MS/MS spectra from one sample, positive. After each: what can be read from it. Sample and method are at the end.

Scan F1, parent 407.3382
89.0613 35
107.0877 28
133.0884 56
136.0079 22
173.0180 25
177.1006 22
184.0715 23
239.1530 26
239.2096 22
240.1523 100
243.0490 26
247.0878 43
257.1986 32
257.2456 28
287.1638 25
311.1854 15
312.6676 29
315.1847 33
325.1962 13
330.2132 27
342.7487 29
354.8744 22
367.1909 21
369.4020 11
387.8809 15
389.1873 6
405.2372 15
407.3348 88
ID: Tentative composition C22H47O6+. A better scan would help confirm this. Much of the strong signal is not assigned to this ion. Eluted at 6.7 min.

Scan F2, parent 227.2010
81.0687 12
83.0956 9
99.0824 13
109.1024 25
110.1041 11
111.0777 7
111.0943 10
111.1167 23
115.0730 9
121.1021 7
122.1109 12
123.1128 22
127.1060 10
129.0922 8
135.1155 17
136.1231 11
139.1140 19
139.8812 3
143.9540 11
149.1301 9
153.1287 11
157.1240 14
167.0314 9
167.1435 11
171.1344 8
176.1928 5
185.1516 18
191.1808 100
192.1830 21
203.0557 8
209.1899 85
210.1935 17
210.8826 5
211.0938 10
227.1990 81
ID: C14H27O2+; most likely C14H26O2 as [M+H]+. No structure assigned. Estimated probability 0.90. Eluted at 6.5 min.
Assigned peaks: 227.1990 = C14H27O2+ precursor; 209.1899 = C14H25O+; 191.1808 = C14H23+; 185.1516 = C11H21O2+; 167.1435 = C11H19O+; 157.1240 = C9H17O2+; 153.1287 = C10H17O+; 129.0922 = C7H13O2+; 121.1021 = C9H13+; 111.1167 = C8H15+; 109.1024 = C8H13+; 99.0824 = C6H11O+; 81.0687 = C6H9+

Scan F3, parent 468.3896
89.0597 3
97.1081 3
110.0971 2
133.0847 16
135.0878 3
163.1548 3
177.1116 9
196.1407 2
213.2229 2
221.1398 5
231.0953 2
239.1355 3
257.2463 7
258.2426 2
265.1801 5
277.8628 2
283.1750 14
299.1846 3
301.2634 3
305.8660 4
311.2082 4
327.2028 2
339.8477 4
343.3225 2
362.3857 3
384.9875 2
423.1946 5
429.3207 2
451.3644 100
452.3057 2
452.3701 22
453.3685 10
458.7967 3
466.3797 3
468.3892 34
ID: Tentatively Hexaethylene glycol monododecyl ether, CCCCCCCCCCCCOCCOCCOCCOCCOCCOCCO or a related isomer (C24H50O7, [M+NH4]+). Likely class: Organooxygen compounds. Estimated probability 0.66. Eluted at 6.7 min.
Assigned peaks: 468.3892 = C24H54NO7+ precursor; 451.3644 = C24H51O7+; 311.2082 = C14H31O7+; 283.1750 = C12H27O7+; 257.2463 = C16H33O2+
Candidates for C24H50O7 [M+NH4]+, with the chance of each: Hexaethylene glycol monododecyl ether, CCCCCCCCCCCCOCCOCCOCCOCCOCCOCCO: 66%; none of these: 34%

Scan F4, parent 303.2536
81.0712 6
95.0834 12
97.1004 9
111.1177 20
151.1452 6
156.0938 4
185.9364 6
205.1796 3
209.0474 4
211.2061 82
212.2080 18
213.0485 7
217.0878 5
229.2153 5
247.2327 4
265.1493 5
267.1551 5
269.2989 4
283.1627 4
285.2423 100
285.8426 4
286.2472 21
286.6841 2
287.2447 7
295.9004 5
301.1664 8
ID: A weak lead: MG 14:0, C17H34O4, [M+H]+. Estimated probability 0.53. Eluted at 6.5 min.
Assigned peaks: 285.2423 = C17H33O3+; 229.2153 = C14H29O2+; 211.2061 = C14H27O+; 111.1177 = C8H15+; 97.1004 = C7H13+; 81.0712 = C6H9+

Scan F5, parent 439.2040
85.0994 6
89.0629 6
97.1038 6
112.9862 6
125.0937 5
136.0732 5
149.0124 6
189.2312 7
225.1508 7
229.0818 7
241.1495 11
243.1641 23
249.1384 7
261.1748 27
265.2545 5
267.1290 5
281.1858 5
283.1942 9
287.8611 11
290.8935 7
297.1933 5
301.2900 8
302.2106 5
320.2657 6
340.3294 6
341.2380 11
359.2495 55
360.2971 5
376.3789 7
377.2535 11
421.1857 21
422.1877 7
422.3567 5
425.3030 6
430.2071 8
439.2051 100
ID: Mass differences fit SO3 to 359.2495. Small ions: 85.0994 C6H13+. No confident formula. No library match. Eluted at 6.5 min.

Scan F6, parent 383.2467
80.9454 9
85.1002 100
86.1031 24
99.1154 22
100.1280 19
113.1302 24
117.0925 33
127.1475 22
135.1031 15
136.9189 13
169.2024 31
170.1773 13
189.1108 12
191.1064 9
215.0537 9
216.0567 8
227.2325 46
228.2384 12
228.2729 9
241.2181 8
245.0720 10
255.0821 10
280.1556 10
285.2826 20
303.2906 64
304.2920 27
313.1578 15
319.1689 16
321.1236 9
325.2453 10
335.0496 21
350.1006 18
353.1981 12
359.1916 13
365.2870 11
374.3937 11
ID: Mass differences fit SO3 to 303.2906. Small ions: 127.1475 C9H19+, 99.1154 C7H15+, 85.1002 C6H13+. No confident formula. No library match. Eluted at 6.5 min.

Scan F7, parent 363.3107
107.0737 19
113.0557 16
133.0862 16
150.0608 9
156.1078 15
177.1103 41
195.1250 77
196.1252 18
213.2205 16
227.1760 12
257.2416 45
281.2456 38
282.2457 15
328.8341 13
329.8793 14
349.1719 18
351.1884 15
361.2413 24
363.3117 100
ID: Tentatively 3,6,9,12-Tetraoxatetracosan-1-ol, CCCCCCCCCCCCOCCOCCOCCOCCO or a related isomer (C20H42O5, [M+H]+). Eluted at 6.7 min.

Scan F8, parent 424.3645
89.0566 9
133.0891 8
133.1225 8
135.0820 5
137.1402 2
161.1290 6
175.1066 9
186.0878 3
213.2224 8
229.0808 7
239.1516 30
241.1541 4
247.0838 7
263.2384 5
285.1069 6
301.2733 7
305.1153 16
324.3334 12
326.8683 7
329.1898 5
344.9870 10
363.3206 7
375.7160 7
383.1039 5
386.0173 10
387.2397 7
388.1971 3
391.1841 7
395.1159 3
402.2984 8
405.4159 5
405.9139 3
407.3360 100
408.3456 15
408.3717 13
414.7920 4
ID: Likely Laureth-5, CCCCCCCCCCCCOCCOCCOCCOCCOCCO or a close isomer (C22H46O6, [M+NH4]+). Estimated probability 0.82. Eluted at 6.7 min.
Assigned peaks: 407.3360 = C22H47O6+; 239.1516 = C10H23O6+; 213.2224 = C14H29O+; 135.0820 = C9H11O+; 133.1225 = C7H17O2+
Candidates for C22H46O6 [M+NH4]+, with the chance of each: Laureth-5, CCCCCCCCCCCCOCCOCCOCCOCCOCCO: 82%; none of these: 18%

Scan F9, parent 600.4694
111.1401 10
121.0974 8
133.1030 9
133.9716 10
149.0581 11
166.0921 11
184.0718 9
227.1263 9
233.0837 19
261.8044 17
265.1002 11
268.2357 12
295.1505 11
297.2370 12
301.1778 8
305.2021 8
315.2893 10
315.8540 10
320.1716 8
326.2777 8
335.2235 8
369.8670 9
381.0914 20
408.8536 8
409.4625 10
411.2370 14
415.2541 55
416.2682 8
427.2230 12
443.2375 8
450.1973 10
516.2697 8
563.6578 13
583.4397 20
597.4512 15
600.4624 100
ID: Tentative composition C30H66NO10+. A better scan would help confirm this. Eluted at 6.5 min.

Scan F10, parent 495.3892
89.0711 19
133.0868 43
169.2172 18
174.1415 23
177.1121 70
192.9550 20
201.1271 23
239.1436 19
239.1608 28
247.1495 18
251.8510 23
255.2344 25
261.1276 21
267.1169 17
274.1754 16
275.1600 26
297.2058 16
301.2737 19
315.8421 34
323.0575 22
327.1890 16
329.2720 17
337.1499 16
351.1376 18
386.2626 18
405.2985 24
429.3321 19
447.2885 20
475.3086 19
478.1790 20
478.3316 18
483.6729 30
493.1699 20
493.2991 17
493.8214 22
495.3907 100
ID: Tentative composition C26H55O8+. A better scan would help confirm this. Much of the strong signal is not assigned to this ion. Eluted at 6.7 min.

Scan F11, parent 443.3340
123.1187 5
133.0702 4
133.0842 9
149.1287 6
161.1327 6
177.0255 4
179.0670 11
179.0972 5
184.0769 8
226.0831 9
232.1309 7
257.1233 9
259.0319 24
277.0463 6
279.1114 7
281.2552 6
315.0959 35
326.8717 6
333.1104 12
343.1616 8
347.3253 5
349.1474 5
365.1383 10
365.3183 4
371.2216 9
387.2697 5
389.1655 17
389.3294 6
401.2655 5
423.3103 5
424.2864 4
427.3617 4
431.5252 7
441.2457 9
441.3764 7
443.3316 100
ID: Tentative composition C23H48NaO6+. This ion alone may not settle the call. Eluted at 6.7 min.

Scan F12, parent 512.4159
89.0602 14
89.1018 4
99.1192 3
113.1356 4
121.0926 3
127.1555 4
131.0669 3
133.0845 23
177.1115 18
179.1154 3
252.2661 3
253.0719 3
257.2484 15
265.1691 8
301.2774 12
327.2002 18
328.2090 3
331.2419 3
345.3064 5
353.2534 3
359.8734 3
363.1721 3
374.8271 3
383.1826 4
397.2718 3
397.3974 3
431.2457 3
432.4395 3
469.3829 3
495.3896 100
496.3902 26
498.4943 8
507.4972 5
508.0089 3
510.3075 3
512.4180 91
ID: Tentatively Dodecylheptaglycol, CCCCCCCCCCCCOCCOCCOCCOCCOCCOCCOCCO or a related isomer (C26H54O8, [M+NH4]+). Likely class: Organooxygen compounds. Estimated probability 0.65. Eluted at 6.6 min.
Assigned peaks: 512.4180 = C26H58NO8+ precursor; 495.3896 = C26H55O8+; 327.2002 = C14H31O8+; 257.2484 = C16H33O2+; 177.1115 = C8H17O4+; 133.0845 = C6H13O3+; 89.0602 = C4H9O2+
Candidates for C26H54O8 [M+NH4]+, with the chance of each: Dodecylheptaglycol, CCCCCCCCCCCCOCCOCCOCCOCCOCCOCCOCCO: 65%; none of these: 35%

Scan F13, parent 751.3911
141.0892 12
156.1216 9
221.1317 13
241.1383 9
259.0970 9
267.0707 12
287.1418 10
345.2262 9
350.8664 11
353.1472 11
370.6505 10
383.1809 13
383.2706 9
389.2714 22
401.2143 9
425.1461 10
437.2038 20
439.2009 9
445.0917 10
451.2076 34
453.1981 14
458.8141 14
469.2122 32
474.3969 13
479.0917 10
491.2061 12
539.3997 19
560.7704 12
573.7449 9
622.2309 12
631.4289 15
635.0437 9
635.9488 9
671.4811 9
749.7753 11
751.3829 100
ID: No confident formula. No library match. Eluted at 6.4 min.

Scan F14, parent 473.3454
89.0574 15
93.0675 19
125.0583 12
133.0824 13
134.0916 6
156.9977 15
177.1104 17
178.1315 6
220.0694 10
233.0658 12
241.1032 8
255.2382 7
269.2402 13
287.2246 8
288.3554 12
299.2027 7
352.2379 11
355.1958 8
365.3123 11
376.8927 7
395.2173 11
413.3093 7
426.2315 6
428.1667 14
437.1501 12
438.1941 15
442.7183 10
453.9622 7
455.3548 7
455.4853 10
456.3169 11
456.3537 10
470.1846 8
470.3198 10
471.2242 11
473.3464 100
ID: Ion formula C24H50NaO7+; adduct and structure open. This ion alone may not settle the call. Eluted at 6.6 min.

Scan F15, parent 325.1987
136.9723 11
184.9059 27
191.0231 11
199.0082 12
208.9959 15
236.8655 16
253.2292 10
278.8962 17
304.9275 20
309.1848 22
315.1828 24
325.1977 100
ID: Ion formula C16H30NaO5+; adduct and structure open. This ion alone may not settle the call. Much of the strong signal is not assigned to this ion. Eluted at 6.7 min.

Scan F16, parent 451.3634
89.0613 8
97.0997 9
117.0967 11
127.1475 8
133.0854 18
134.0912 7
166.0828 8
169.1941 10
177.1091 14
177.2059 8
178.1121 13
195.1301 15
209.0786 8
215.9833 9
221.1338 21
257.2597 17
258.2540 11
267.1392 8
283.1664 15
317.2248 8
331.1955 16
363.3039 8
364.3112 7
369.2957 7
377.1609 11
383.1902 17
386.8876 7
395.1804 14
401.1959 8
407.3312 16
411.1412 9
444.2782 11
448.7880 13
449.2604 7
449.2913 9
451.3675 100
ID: Tentative composition C24H51O7+. Much of the strong signal is not assigned to this ion. Eluted at 6.7 min.

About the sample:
Sample origin: Homo sapiens
Instrument: maXis
Method: C18 reverse phase, ESI positive, maXis
Clinical group: healthy
Material: facial skin swab
Extract: ethanol-water 1:1
Data set: Shiseido skin samples
Repository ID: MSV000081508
